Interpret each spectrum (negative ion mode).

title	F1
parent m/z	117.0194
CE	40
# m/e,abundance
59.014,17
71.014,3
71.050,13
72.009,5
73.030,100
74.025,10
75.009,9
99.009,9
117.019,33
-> Likely Succinic acid, O=C(O)CCC(=O)O (C4H6O4, [M-H]-). (p = 0.78) The spectrum may be mixed. Observed at 5.3 min.
Annotated peaks: 117.019 precursor; 99.009 C4H3O3- (loss of H2O); 75.009 C2H3O3- (loss of C2H2O); 73.030 C3H5O2- (loss of CO2); 59.014 C2H3O2- acetate or sugar cross-ring ion
Chance of each structure for C4H6O4 [M-H]-: Succinic acid, O=C(O)CCC(=O)O: 0.78; other: 0.22

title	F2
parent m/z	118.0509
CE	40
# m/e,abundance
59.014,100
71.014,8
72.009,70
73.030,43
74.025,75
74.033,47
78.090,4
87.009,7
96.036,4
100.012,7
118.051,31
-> Ion C4H8NO3-, likely [M-H]- of C4H9NO3; structure open. This scan alone may not settle the call. (p = 0.92). Observed at 6.8 min.
Annotated peaks: 118.051 precursor; 87.009 C3H3O3- (loss of CH5N); 74.025 C2H4NO2- (loss of C2H4O); 73.030 C3H5O2- (loss of CH3NO); 72.009 C2H2NO2- (loss of C2H6O); 71.014 C3H3O2- (loss of CH5NO); 59.014 C2H3O2- (loss of C2H5NO)
Chance of each structure for C4H9NO3 [M-H]-: 2,3-dihydroxybutanamide, CC(O)C(O)C(N)=O: 0.38; threonine, CC(O)C(N)C(=O)O: 0.27; other: 0.35

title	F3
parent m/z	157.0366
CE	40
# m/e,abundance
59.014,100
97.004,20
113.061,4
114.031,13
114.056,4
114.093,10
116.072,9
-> Likely Allantoin, NC(=O)NC1N=C(O)N=C1O (C4H6N4O3, [M-H]-). (p = 0.77) The spectrum may be mixed. Observed at 7.0 min.
Annotated peaks: 114.031 C3H4N3O2- (loss of HNCO); 97.004 C3HN2O2- (loss of CH4N2O); 59.014 C2H3O2- (loss of C2H2N4O)
Chance of each structure for C4H6N4O3 [M-H]-: Allantoin, NC(=O)NC1N=C(O)N=C1O: 0.77; (5-hydroxy-2-oxo-1H-imidazol-3-yl)urea, NC(=O)Nn1cc(O)[nH]c1=O: 0.03; other: 0.20

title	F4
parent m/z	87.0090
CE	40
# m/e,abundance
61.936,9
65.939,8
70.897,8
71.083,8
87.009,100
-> Likely inorganic or metal-containing ion. (p = 0.65). Observed at 8.8 min.

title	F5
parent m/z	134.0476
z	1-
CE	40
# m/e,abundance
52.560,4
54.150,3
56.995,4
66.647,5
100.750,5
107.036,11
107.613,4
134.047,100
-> Best ion formula, uncertain: C5H4N5-. This scan alone may not settle the call. Observed at 11.8 min.

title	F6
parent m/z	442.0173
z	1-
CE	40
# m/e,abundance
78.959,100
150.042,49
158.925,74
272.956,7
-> Likely Guanosine diphosphate, Nc1nc(=O)c2ncn(C3OC(COP(=O)(O)OP(=O)(O)O)C(O)C3O)c2[nH]1 (C10H15N5O11P2, [M-H]-). (p = 0.83). Observed at 14.4 min.
Annotated peaks: 150.042 C5H4N5O- from *n1cnc2c(=O)nc(N)[nH]c21; 78.959 O3P- metaphosphate
Chance of each structure for C10H15N5O11P2 [M-H]-: Guanosine diphosphate, Nc1nc(=O)c2ncn(C3OC(COP(=O)(O)OP(=O)(O)O)C(O)C3O)c2[nH]1: 0.83; other: 0.17

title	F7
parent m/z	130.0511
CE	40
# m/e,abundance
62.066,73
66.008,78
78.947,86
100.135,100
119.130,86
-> Best ion formula, uncertain: C5H8NO3-. The spectrum may be mixed. Observed at 15.0 min.

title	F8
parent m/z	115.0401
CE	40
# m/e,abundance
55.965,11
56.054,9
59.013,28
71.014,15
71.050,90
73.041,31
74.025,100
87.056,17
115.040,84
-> Ion C5H7O3-, likely [M-H]- of C5H8O3; structure open. Observed at 19.0 min.

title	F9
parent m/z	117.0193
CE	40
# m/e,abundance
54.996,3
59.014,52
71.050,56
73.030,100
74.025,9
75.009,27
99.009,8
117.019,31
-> [M-H]- of C4H6O4; best candidate, uncertain: Succinic acid, O=C(O)CCC(=O)O. (p = 0.56) The spectrum may be mixed. Observed at 20.2 min.
Annotated peaks: 117.019 precursor; 99.009 C4H3O3- (loss of H2O); 75.009 C2H3O3- (loss of C2H2O); 73.030 C3H5O2- (loss of CO2); 59.014 C2H3O2- (loss of C2H2O2)
Chance of each structure for C4H6O4 [M-H]-: Succinic acid, O=C(O)CCC(=O)O: 0.56; other: 0.44

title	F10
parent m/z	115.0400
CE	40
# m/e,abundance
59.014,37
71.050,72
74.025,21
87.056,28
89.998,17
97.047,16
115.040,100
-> Ion C5H7O3-, likely [M-H]- of C5H8O3; structure open. This scan alone may not settle the call. (p = 0.88). Observed at 21.9 min.
Annotated peaks: 115.040 precursor; 71.050 C4H7O- (loss of CO2); 59.014 C2H3O2- (loss of C3H4O)
Chance of each structure for C5H8O3 [M-H]-: Levulinic acid, CC(=O)CCC(=O)O: 0.24; 5-oxopentanoate, O=CCCCC(=O)O: 0.10; 3-hydroxypent-3-enoic acid, CC=C(O)CC(=O)O: 0.04; other: 0.62

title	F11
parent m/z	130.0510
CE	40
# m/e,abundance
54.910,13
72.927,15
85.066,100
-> Best ion formula, uncertain: C5H8NO3-. The spectrum may be mixed. Observed at 22.2 min.

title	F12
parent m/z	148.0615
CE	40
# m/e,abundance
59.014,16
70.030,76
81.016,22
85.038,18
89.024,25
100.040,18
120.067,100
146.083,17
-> Best ion formula, uncertain: C5H10NO4-. (p = 0.87) The spectrum may be mixed. Observed at 24.9 min.
Annotated peaks: 120.067 C4H10NO3- (loss of CO); 100.040 C4H6NO2- (loss of CH4O2); 89.024 C3H5O3- (loss of C2H5NO); 70.030 C3H4NO- (loss of C2H6O3); 59.014 C2H3O2- (loss of C3H7NO2)

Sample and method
Sample origin: Mus musculus
Acquired on: Thermo Q Exactive Orbitrap
Material: T cells
Extract: 80% methanol
Run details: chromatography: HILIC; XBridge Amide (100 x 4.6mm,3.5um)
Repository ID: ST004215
